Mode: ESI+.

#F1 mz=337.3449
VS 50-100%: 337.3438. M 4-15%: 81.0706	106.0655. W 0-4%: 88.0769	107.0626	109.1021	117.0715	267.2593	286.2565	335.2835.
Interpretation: Small ions: 109.1021 C8H13+, 106.0655 C7H8N+, 88.0769 C4H10NO+, 81.0706 C6H9+. Elutes at 12.0 min.

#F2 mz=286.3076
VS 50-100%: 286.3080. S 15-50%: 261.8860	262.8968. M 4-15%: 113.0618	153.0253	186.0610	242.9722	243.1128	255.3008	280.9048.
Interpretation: Ion formula probably C18H40NO+. This scan alone may not settle the call. Elutes at 12.0 min.

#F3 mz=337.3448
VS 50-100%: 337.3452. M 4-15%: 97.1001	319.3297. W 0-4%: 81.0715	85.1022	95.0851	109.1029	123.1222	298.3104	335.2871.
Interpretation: Ion formula probably C23H45O+. Elutes at 12.0 min.

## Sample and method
Source: Mus musculus
Instrument: maXis
Preparation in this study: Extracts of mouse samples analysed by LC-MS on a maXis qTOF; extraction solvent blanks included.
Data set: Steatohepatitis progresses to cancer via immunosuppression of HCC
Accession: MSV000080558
